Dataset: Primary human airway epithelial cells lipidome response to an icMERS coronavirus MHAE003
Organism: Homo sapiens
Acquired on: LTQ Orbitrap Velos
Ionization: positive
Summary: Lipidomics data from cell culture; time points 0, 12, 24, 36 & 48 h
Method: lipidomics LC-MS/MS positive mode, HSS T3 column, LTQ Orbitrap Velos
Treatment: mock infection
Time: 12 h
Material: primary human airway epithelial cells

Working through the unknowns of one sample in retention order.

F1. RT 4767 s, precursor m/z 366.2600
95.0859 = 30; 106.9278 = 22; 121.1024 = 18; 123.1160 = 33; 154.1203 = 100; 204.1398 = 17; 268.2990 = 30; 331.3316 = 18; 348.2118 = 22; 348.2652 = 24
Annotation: Low-mass fragments fit 121.1024 C9H13+, 95.0859 C7H11+.

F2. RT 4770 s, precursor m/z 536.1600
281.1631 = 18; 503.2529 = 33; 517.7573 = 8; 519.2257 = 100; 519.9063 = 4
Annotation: Likely siloxane background ion. This scan alone may not settle the call. Estimated probability 0.93.

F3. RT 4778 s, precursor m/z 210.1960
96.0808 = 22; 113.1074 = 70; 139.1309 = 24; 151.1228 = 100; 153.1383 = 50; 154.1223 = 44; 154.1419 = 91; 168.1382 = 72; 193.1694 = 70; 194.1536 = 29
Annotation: Ion C12H24N3+, likely [M+H]+ of C12H23N3; structure open. This scan alone may not settle the call. Estimated probability 0.79.
Peak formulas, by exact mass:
193.1694 = C12H21N2+ (loss of NH3)
153.1383 = C9H17N2+ (loss of C3H7N)
151.1228 = C9H15N2+ (loss of C3H9N)
113.1074 = C6H13N2+ (loss of C6H11N)
96.0808 = C6H10N+

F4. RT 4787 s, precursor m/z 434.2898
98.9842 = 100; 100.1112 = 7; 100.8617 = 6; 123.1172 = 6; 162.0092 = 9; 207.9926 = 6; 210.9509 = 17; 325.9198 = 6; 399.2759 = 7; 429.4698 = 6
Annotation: Best ion formula, uncertain: C25H40NO5+. This scan alone may not settle the call.

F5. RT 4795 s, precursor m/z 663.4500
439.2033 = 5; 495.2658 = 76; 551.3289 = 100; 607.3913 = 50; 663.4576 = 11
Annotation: Likely Tris(2,4-di-tert-butylphenyl)phosphate, CC(C)(C)c1ccc(OP(=O)(Oc2ccc(C(C)(C)C)cc2C(C)(C)C)Oc2ccc(C(C)(C)C)cc2C(C)(C)C)c(C(C)(C)C)c1 (C42H63O4P, [M+H]+). Class: Organic phosphoric acids and derivatives. Estimated probability 0.80.
Chance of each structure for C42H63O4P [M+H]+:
Tris(2,4-di-tert-butylphenyl)phosphate, CC(C)(C)c1ccc(OP(=O)(Oc2ccc(C(C)(C)C)cc2C(C)(C)C)Oc2ccc(C(C)(C)C)cc2C(C)(C)C)c(C(C)(C)C)c1 (0.80)
tris(3,5-ditert-butylphenyl) phosphate, CC(C)(C)c1cc(OP(=O)(Oc2cc(C(C)(C)C)cc(C(C)(C)C)c2)Oc2cc(C(C)(C)C)cc(C(C)(C)C)c2)cc(C(C)(C)C)c1 (0.04)
none of these (0.16)
Peak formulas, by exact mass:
663.4576 = C42H64O4P+ (precursor)
607.3913 = C38H56O4P+ (loss of C4H8)
551.3289 = C34H48O4P+
495.2658 = C30H40O4P+
439.2033 = C26H32O4P+

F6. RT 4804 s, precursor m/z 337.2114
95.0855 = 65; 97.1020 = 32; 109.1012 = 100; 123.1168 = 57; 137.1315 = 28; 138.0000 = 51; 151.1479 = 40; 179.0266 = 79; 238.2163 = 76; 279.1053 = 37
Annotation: Low-mass fragments fit 151.1479 C11H19+, 123.1168 C9H15+, 109.1012 C8H13+, 97.1020 C7H13+, 95.0855 C7H11+.

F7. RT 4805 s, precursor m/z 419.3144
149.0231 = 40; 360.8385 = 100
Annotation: Ion C26H43O4+, likely [M+H]+ of C26H42O4; structure open. Some main peaks are unassigned, so the spectrum may be mixed.

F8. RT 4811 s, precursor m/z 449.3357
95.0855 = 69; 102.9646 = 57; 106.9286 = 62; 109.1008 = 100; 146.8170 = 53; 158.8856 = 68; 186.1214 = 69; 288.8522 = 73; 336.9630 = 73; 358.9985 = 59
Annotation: Best ion formula, uncertain: C26H45N2O4+. This scan alone may not settle the call.

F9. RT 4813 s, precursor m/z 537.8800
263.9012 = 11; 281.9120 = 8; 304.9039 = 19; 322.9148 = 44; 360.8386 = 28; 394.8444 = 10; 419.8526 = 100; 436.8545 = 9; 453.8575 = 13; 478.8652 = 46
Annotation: Likely inorganic or metal-containing ion. Estimated probability 0.80.

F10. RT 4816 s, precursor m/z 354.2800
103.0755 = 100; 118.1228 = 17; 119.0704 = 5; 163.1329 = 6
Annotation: Low-mass fragments fit 163.1329 C8H19O3+, 118.1228 C6H16NO+.

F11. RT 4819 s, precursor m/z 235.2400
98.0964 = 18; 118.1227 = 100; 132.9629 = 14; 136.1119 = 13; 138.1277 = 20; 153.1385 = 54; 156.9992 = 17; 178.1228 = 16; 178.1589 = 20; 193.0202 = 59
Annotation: Possibly a dimer of the ion at 118.1227. Low-mass fragments fit 118.1227 C6H16NO+.

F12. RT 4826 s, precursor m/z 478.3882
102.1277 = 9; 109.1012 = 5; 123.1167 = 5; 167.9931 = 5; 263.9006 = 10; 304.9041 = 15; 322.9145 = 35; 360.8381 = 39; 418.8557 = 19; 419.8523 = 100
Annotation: Low-mass fragments fit 109.1012 C8H13+, 102.1277 C6H16N+.

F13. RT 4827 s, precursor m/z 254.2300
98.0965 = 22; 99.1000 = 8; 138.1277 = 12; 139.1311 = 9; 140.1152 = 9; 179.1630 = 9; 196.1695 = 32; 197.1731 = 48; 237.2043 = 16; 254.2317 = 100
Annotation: Neutral losses: NH3 to 237.2043.

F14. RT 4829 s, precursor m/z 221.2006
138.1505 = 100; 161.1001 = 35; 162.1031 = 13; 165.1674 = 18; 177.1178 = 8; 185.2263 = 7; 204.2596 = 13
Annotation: The ion is C14H25N2+. Another ion of the same compound would help confirm this. Some main peaks are unassigned, so the spectrum may be mixed.

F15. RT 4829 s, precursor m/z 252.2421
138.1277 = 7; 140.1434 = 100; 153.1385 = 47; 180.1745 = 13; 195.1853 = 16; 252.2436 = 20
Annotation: Ion C15H30N3+, likely [M+H]+ of C15H29N3; structure open. Estimated probability 0.76.
Peak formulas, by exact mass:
252.2436 = C15H30N3+ (precursor)
195.1853 = C12H23N2+ (loss of C3H7N)
180.1745 = C12H22N+ (loss of C3H8N2)
153.1385 = C9H17N2+ (loss of C6H13N)
140.1434 = C9H18N+
138.1277 = C9H16N+

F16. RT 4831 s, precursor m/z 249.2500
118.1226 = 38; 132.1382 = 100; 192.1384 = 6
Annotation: No confident match or formula.

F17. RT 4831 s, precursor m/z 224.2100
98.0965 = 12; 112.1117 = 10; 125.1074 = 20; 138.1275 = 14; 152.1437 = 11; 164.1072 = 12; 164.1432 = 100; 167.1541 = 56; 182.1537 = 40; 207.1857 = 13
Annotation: Ion C13H26N3+, likely [M+H]+ of C13H25N3; structure open. Estimated probability 0.87.
Chance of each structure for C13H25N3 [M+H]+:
CC(C)C1N2CC3(C)CN1CC(C)(C2)C3N (0.11)
none of these (0.89)
Peak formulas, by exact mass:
207.1857 = C13H23N2+ (loss of NH3)
167.1541 = C10H19N2+ (loss of C3H7N)
164.1432 = C11H18N+ (loss of C2H8N2)
152.1437 = C10H18N+ (loss of C3H8N2)
138.1275 = C9H16N+ (loss of C4H10N2)
125.1074 = C7H13N2+ (loss of C6H13N)
112.1117 = C7H14N+
98.0965 = C6H12N+

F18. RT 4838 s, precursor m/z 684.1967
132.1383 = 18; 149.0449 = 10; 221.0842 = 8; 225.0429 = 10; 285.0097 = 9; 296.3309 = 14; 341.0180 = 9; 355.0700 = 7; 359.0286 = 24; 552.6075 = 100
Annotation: Likely siloxane background ion. Estimated probability 0.95.

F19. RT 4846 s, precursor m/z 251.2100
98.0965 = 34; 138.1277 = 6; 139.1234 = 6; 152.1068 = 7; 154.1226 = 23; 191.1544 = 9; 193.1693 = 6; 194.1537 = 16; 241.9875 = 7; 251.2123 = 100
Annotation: Tentative formulas, best first: C15H27N2O+, score 0.77. Top candidate: [M+H]+ of C15H26N2O. Under C15H27N2O+: main product ions: 194.1537 C12H20NO+, 193.1693 C12H21N2+, 191.1544 C12H19N2+, 154.1226 C9H16NO+, 152.1068 C9H14NO+, 139.1234 C8H15N2+, 138.1277 C9H16N+, 98.0965 C6H12N+.

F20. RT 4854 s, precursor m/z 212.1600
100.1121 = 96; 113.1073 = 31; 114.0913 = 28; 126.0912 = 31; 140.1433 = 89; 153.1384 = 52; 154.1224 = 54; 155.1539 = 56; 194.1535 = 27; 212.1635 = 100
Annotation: No annotation.

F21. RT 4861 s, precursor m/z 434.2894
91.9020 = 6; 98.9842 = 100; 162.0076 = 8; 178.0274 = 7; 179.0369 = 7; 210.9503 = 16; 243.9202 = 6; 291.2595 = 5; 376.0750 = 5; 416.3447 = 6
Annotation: Best ion formula, uncertain: C25H40NO5+. This scan alone may not settle the call. Some main peaks are unassigned, so the spectrum may be mixed.

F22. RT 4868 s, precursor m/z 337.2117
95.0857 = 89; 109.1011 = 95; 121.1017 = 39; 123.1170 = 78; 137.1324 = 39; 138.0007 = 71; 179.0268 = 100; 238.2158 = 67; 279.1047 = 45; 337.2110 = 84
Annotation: Low-mass fragments fit 137.1324 C10H17+, 123.1170 C9H15+, 121.1017 C9H13+, 109.1011 C8H13+, 95.0857 C7H11+.

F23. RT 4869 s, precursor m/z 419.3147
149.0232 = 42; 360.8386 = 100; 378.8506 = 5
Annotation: Ion C26H43O4+, likely [M+H]+ of C26H42O4; structure open. Some main peaks are unassigned, so the spectrum may be mixed.

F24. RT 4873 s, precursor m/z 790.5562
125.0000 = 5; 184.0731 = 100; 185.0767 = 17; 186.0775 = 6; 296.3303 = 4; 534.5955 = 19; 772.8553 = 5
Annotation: Ion C42H81NO10P+, likely [M+H]+ of C42H80NO10P; structure open. Estimated probability 0.90.
Peak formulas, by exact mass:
534.5955 = C37H76N+
296.3303 = C20H42N+
184.0731 = C5H15NO4P+
125.0000 = C2H6O4P+

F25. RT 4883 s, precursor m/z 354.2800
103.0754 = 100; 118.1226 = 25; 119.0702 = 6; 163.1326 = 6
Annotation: Low-mass fragments fit 163.1326 C8H19O3+, 119.0702 C5H11O3+, 118.1226 C6H16NO+.

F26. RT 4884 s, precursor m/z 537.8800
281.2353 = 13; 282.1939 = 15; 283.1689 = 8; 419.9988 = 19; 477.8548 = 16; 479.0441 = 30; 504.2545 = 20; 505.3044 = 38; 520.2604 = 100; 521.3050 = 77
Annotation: Likely inorganic or metal-containing ion. This scan alone may not settle the call. Estimated probability 0.78.

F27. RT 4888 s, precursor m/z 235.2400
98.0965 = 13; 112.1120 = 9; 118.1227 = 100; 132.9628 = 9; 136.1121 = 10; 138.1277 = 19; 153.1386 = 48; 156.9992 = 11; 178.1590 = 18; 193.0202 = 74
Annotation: Possibly a dimer of the ion at 118.1227. Low-mass fragments fit 118.1227 C6H16NO+.

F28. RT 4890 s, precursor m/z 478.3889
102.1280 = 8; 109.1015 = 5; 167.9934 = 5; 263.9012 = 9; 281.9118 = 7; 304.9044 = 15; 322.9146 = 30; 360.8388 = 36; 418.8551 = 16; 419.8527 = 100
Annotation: Best ion formula, uncertain: C29H52NO4+. This spectrum alone may not be enough to confirm it. Some main peaks are unassigned, so the spectrum may be mixed.

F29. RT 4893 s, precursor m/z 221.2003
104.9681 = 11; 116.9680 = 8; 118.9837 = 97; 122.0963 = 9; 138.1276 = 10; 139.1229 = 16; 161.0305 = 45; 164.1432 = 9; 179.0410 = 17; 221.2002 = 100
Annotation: Best ion formula, uncertain: C14H25N2+. Another ion of the same compound would help confirm this.

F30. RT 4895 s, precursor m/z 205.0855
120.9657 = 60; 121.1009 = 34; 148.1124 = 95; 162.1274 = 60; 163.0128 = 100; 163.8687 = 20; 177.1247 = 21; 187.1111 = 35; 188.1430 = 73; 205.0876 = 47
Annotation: No annotation.
